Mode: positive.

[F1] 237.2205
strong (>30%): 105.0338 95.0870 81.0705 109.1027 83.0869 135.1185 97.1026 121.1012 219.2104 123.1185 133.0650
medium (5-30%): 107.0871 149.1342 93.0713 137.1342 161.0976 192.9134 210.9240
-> Neutral losses: H2O to 219.2104. By mass alone: 121.1012 C9H13+, 81.0705 C6H9+. Elutes at 417 s.

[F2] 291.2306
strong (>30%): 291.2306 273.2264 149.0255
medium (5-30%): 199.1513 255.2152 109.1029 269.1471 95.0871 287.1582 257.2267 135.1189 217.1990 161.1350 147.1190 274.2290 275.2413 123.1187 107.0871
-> Unassigned. Elutes at 418 s.

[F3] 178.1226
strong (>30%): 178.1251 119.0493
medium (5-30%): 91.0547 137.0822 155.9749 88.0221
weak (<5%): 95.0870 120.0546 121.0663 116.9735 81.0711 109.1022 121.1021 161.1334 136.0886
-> Neutral losses: C3H9N to 119.0493. Tentative formulas, best first: C11H16NO+ (score 0.50, explains 42%). If right, neutral C11H15NO, [M+H]+. Under C11H16NO+: assigned ions: 121.1021 C9H13+, 119.0493 C8H7O+, 109.1022 C8H13+, 91.0547 C7H7+, 81.0711 C6H9+. Elutes at 417 s.

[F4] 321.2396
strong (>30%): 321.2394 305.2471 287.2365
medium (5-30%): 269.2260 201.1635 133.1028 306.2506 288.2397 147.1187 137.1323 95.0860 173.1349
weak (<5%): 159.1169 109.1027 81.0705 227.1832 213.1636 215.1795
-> Ion formula probably C18H34NaO3+. Elutes at 421 s.

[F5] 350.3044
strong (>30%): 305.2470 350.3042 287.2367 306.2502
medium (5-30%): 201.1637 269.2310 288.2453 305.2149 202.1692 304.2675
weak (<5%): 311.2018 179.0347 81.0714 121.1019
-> Ion formula probably C22H40NO2+. This scan alone may not settle the call. (p = 0.87). Elutes at 415 s.
Annotated peaks: 287.2367: C20H31O+ loss of C2H9NO; 288.2453: C20H32O+•; 305.2470: C20H33O2+ loss of C2H7N; 350.3042: C22H40NO2+ precursor

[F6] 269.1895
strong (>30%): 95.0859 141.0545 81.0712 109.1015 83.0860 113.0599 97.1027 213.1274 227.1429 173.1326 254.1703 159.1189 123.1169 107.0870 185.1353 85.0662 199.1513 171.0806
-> Neutral losses: C3H6 to 227.1429, C4H8 to 213.1274. By mass alone: 173.1326 C13H17+, 123.1169 C9H15+, 109.1015 C8H13+, 95.0859 C7H11+, 83.0860 C6H11+. Elutes at 419 s.

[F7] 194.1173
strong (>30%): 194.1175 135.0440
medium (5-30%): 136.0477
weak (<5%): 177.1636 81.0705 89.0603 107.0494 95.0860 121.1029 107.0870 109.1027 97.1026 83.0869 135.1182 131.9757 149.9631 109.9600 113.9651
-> Composition C11H16NO2+; not identified further. This scan alone may not settle the call. (p = 0.98). Elutes at 416 s.
Annotated peaks: 81.0705: C6H9+; 95.0860: C7H11+ loss of C4H5NO2; 107.0494: C7H7O+ loss of C4H9NO; 135.0440: C8H7O2+ loss of C3H9N; 135.1182: C10H15+ loss of CHNO2; 194.1175: C11H16NO2+ precursor

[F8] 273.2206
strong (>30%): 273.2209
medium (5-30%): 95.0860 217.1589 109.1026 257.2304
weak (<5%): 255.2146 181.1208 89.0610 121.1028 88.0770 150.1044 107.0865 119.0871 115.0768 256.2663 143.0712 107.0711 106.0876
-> Ion formula probably C19H29O+. Elutes at 429 s.

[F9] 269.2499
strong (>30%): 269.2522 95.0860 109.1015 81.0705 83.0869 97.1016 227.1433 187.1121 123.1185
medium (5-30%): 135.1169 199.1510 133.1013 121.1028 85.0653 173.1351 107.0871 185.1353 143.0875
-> By mass alone: 97.1016 C7H13+, 95.0860 C7H11+, 85.0653 C5H9O+, 81.0705 C6H9+. Elutes at 428 s.

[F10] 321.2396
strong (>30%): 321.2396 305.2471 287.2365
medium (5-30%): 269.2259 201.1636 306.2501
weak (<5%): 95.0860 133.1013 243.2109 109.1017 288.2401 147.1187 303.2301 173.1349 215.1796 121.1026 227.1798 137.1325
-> Ion formula probably C18H34NaO3+. Elutes at 427 s.

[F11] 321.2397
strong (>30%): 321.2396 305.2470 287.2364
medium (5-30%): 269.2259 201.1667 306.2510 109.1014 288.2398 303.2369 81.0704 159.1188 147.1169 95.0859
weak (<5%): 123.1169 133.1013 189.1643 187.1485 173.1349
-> Ion formula probably C18H34NaO3+. Elutes at 415 s.

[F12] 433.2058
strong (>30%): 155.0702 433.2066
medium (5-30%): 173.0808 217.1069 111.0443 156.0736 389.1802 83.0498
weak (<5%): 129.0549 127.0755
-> Tentatively 1,4,7,14,17,20-hexaoxacyclohexacosane-8,13,21,26-tetrone, O=C1CCCCC(=O)OCCOCCOC(=O)CCCCC(=O)OCCOCCO1 (C20H32O10, [M+H]+). Class: Carboxylic acids and derivatives. (p = 0.67). Elutes at 421 s.
Chance of each structure for C20H32O10 [M+H]+: 1,4,7,14,17,20-hexaoxacyclohexacosane-8,13,21,26-tetrone, O=C1CCCCC(=O)OCCOCCOC(=O)CCCCC(=O)OCCOCCO1 0.67; not listed 0.33
Annotated peaks: 83.0498: C5H7O+; 111.0443: C6H7O2+; 129.0549: C6H9O3+; 155.0702: C8H11O3+; 173.0808: C8H13O4+; 217.1069: C10H17O5+; 389.1802: C18H29O9+ loss of C2H4O; 433.2066: C20H33O10+ precursor

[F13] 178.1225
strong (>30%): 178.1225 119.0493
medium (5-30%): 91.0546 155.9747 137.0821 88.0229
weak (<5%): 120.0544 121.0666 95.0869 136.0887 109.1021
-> Composition C11H16NO+; not identified further. This scan alone may not settle the call. (p = 0.94). Elutes at 422 s.
Annotated peaks: 91.0546: C7H7+ loss of C4H9NO; 119.0493: C8H7O+ loss of C3H9N; 178.1225: C11H16NO+ precursor

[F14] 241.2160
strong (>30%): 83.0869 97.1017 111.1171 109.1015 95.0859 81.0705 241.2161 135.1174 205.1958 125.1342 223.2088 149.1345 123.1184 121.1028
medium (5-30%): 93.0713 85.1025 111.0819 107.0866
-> Ion C15H29O2+, likely [M+H]+ of C15H28O2; structure open. (p = 0.96). Elutes at 419 s.
Annotated peaks: 81.0705: C6H9+; 95.0859: C7H11+; 97.1017: C7H13+; 107.0866: C8H11+; 109.1015: C8H13+; 111.1171: C8H15+; 205.1958: C15H25+ loss of 2 H2O; 241.2161: C15H29O2+ precursor

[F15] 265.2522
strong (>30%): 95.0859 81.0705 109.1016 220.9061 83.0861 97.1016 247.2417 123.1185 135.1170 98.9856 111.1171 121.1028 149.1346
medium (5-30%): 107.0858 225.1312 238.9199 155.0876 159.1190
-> Neutral losses: H2O to 247.2417. Tentative formulas, best first: C18H33O+ (score 0.90, explains 53%). Under C18H33O+: fragment formulas: 247.2417 C18H31+, 135.1170 C10H15+, 111.1171 C8H15+, 109.1016 C8H13+, 107.0858 C8H11+, 97.1016 C7H13+, 95.0859 C7H11+, 83.0861 C6H11+, 81.0705 C6H9+. Elutes at 426 s.

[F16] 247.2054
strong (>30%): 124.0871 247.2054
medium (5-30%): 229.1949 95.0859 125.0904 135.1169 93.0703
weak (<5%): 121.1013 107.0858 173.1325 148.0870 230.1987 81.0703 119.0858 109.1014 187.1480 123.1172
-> Composition C17H27O+; not identified further. Elutes at 425 s.

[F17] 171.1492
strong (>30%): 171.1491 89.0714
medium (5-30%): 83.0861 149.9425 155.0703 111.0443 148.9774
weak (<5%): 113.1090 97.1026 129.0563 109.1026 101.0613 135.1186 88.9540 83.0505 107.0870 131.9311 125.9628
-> Ion C9H19N2O+, likely [M+H]+ of C9H18N2O; structure open. (p = 0.74). Elutes at 420 s.
Annotated peaks: 83.0861: C6H11+ loss of C3H8N2O; 89.0714: C3H9N2O+ loss of C6H10; 171.1491: C9H19N2O+ precursor

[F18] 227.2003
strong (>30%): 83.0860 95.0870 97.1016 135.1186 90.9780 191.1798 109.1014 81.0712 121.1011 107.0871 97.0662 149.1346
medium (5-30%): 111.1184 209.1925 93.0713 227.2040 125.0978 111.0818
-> Composition C14H27O2+; not identified further. This scan alone may not settle the call. Elutes at 427 s.

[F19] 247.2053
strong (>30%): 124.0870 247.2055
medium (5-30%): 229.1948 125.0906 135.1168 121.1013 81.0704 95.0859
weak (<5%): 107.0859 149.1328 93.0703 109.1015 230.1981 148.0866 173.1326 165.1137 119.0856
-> Composition C17H27O+; not identified further. Elutes at 419 s.

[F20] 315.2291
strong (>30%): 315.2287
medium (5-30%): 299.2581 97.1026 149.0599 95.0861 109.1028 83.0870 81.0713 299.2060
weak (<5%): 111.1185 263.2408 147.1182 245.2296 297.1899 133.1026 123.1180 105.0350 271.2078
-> Composition C19H32NaO2+; not identified further. Another ion of the same compound would help confirm this. Elutes at 420 s.

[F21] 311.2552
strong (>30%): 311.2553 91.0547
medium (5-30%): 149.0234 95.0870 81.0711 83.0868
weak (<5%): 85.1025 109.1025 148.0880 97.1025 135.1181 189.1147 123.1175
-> Ion formula probably C17H36NaO3+. Elutes at 419 s.

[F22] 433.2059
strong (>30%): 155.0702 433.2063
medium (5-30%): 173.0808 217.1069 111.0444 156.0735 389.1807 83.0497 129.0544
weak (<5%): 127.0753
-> Tentatively 1,4,7,14,17,20-hexaoxacyclohexacosane-8,13,21,26-tetrone, O=C1CCCCC(=O)OCCOCCOC(=O)CCCCC(=O)OCCOCCO1 (C20H32O10, [M+H]+). (p = 0.67). Elutes at 428 s.
Chance of each structure for C20H32O10 [M+H]+: 1,4,7,14,17,20-hexaoxacyclohexacosane-8,13,21,26-tetrone, O=C1CCCCC(=O)OCCOCCOC(=O)CCCCC(=O)OCCOCCO1 0.67; not listed 0.33
Annotated peaks: 83.0497: C5H7O+; 111.0444: C6H7O2+; 129.0544: C6H9O3+; 155.0702: C8H11O3+; 173.0808: C8H13O4+; 217.1069: C10H17O5+; 389.1807: C18H29O9+ loss of C2H4O; 433.2063: C20H33O10+ precursor

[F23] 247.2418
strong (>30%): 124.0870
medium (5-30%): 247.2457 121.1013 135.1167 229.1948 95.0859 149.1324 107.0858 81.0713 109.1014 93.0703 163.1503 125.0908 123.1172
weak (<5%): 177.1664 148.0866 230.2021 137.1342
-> Composition C18H31+; not identified further. This scan alone may not settle the call. Elutes at 416 s.

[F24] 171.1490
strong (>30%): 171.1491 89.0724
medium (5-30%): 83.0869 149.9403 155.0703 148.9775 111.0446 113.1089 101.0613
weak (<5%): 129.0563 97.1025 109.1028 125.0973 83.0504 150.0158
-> Ion C9H19N2O+, likely [M+H]+ of C9H18N2O; structure open. Elutes at 425 s.

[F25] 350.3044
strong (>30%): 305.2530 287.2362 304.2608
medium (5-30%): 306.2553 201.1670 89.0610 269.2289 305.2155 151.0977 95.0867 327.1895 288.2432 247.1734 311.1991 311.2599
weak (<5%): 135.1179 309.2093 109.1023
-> Ion C22H40NO2+, likely [M+NH4]+ of C22H36O2; structure open. Elutes at 421 s.

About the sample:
Organism: Homo sapiens
Acquired on: Q Exactive
Study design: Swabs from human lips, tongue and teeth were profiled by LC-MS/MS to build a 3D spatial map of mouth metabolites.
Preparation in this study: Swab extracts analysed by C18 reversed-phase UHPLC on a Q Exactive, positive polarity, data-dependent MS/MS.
Method: C18 RP-UHPLC, Q Exactive, positive mode
Material: mouth swab
Dataset: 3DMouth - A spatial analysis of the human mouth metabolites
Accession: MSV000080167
